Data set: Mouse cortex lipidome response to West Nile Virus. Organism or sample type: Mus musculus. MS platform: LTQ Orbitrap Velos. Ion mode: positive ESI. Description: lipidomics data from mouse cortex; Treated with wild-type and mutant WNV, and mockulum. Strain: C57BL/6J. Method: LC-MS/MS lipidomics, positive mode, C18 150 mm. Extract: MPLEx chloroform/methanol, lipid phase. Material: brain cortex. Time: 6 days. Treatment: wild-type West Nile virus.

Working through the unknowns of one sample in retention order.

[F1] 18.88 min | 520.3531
	363.1711   100 [C20H28O4P+ loss of C10H23N]
	419.2336   78 [C24H36O4P+ loss of C6H15N]
	475.2964   19 [C28H44O4P+ loss of C2H7N]
	307.1085   7 [C16H20O4P+]
Best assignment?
[M+NH4]+ of C30H47O4P; best candidate, uncertain: bis(2,4-ditert-butylphenyl) ethyl phosphate, CCOP(=O)(Oc1ccc(C(C)(C)C)cc1C(C)(C)C)Oc1ccc(C(C)(C)C)cc1C(C)(C)C.
Ranked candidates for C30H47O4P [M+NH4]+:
  bis(2,4-ditert-butylphenyl) ethyl phosphate, CCOP(=O)(Oc1ccc(C(C)(C)C)cc1C(C)(C)C)Oc1ccc(C(C)(C)C)cc1C(C)(C)C: 63%
  none of these: 37%

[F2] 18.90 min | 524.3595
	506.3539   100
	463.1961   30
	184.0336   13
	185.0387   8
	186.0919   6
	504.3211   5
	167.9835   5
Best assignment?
Best ion formula, uncertain: C26H53NO7P+. The selected precursor is its M+2 isotope peak.

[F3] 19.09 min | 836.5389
	651.5602   100
	749.5444   17 [C44H78O7P+ loss of C2HNO3]
	777.4347   17
	498.4122   14 [C29H56NO5+]
	738.7080   11
	818.5973   11
	608.2638   6
	652.4852   4 [C41H67NO3P+ loss of C5H12O7]
	804.4943   3
Identity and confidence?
Likely formula C46H78NO10P ([M+H]+, ion C46H79NO10P+). Class: Glycerophospholipids. This scan alone may not settle the call.

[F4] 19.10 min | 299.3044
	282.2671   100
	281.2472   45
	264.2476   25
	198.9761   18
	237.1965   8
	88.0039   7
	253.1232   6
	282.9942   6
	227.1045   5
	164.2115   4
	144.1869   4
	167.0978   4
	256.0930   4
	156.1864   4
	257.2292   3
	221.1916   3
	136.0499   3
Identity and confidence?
Best ion formula, uncertain: C18H39N2O+.

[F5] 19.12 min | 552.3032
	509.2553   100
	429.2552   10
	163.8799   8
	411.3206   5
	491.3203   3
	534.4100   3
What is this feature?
Ion formula C27H48NNaO7P+; adduct and structure open. This scan alone may not settle the call.

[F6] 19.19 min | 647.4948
	250.1409   100 [C12H21NNaO3+]
	206.1146   83 [C10H17NNaO2+]
	280.1512   72 [C13H23NNaO4+]
	647.4954   49 [C36H68N2NaO6+ (precursor)]
	220.1303   47 [C11H19NNaO2+]
	350.2294   28 [C18H33NNaO4+]
	184.0729   27
	318.2397   24 [C18H33NNaO2+]
	320.2553   20 [C18H35NNaO2+]
	194.1146   17 [C9H17NNaO2+]
	233.1380   13 [C11H21O5+]
	185.0765   5
	379.2561   4
	352.2436   4
	165.1119   3
	334.2340   3
	151.0966   3
Annotation?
Likely formula C36H68N2O6 ([M+Na]+, ion C36H68N2NaO6+).

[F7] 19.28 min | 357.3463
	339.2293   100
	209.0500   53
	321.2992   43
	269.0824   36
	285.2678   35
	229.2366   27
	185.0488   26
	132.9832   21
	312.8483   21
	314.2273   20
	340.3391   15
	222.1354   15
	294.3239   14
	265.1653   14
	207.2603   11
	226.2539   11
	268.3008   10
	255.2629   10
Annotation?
Best ion formula, uncertain: C21H45N2O2+. This scan alone may not settle the call. Some main peaks are unassigned, so the spectrum may be mixed.

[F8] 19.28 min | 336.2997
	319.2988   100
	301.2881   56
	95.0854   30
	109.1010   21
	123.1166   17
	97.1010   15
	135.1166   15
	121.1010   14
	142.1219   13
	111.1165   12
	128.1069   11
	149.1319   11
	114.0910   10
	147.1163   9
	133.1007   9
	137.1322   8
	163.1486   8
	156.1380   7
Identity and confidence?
Low-mass fragments fit 163.1486 C12H19+, 156.1380 C9H18NO+, 149.1319 C11H17+, 147.1163 C11H15+, 137.1322 C10H17+, 135.1166 C10H15+, 133.1007 C10H13+, 128.1069 C7H14NO+, 123.1166 C9H15+, 121.1010 C9H13+, 111.1165 C8H15+, 109.1010 C8H13+, 97.1010 C7H13+, 95.0854 C7H11+.
